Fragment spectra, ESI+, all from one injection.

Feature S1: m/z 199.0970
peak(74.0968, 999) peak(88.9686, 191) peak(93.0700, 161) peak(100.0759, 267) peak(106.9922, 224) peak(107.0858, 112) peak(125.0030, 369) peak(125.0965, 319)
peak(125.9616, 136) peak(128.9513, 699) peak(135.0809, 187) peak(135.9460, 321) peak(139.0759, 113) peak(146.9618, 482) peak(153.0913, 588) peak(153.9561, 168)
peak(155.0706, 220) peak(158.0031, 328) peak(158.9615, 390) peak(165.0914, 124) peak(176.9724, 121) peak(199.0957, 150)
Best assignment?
Best ion formula, uncertain: C10H15O4+. The call may need more than this one scan. Much of the strong signal is not assigned to this ion. Retention 2.1 min.

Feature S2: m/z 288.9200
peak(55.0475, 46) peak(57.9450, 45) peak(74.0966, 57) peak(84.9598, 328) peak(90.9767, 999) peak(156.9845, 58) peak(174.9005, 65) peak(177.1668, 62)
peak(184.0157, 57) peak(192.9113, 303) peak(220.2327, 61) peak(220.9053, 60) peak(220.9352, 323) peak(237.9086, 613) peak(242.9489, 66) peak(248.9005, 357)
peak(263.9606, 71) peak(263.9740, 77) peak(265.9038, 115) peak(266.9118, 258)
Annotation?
Likely inorganic or metal-containing ion. (p = 0.80). Retention 0.1 min.

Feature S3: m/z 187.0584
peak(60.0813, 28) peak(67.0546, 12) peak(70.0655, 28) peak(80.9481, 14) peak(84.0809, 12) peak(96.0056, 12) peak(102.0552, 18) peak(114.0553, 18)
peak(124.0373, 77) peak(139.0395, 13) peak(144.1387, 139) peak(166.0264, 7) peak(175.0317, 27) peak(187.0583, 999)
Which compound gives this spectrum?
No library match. No formula scored well. By mass alone: 114.0553 C5H8NO2+. Retention 0.3 min.

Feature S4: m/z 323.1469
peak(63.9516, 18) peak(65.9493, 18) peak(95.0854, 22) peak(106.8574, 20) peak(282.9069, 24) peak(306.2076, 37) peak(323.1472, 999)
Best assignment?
The ion is C15H24NaO6+. This ion alone may not settle the call. Retention 3.0 min.

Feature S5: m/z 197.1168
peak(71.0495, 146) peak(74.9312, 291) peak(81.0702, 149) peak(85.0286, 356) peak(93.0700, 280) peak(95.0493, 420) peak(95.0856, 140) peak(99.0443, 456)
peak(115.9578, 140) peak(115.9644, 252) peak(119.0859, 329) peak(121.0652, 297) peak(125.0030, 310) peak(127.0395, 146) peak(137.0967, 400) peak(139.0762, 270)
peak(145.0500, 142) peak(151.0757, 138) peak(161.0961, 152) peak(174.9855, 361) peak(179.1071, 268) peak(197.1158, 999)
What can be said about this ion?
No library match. Ranked ion formulas (unconfirmed): C11H17O3+, score 0.60. If C11H17O3+: fragments: 179.1071 C11H15O2+, 161.0961 C11H13O+, 151.0757 C9H11O2+, 139.0762 C8H11O2+, 137.0967 C9H13O+, 127.0395 C6H7O3+, 121.0652 C8H9O+, 119.0859 C9H11+, 99.0443 C5H7O2+, 95.0856 C7H11+, 95.0493 C6H7O+, 93.0700 C7H9+, 85.0286 C4H5O2+, 81.0702 C6H9+, 71.0495 C4H7O+. Mass differences fit H2O to 179.1071, 2 H2O to 161.0961, C2H6O to 151.0757, C2H4O2 to 137.0967. Retention 1.7 min.

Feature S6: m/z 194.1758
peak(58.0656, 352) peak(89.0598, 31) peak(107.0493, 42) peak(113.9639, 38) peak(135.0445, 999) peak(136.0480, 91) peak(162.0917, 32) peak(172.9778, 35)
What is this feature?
Best ion formula, uncertain: C9H24NO3+. The call may need more than this one scan. Retention 1.5 min.

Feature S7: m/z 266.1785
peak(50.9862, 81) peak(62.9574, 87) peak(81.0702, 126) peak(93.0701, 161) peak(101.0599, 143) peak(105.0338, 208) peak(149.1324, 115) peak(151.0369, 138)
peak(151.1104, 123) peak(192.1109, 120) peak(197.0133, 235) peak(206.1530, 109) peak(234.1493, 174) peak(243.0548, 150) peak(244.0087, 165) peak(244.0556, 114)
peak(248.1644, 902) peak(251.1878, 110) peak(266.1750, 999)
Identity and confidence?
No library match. No formula scored well. Retention 2.5 min.

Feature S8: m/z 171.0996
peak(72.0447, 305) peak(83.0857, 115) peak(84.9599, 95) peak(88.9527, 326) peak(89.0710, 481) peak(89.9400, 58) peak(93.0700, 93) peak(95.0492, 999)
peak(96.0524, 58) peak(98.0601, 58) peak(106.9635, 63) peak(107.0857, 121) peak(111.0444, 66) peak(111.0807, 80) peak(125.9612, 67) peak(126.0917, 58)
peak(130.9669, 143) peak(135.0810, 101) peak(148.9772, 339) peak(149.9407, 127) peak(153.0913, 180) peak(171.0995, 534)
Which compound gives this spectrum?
Best ion formula, uncertain: C7H16NaO3+. This ion alone may not settle the call. Retention 1.4 min.

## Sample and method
Source: Mus musculus
MS platform: Q Exactive
Time: 10 weeks
Material: blood plasma
Study: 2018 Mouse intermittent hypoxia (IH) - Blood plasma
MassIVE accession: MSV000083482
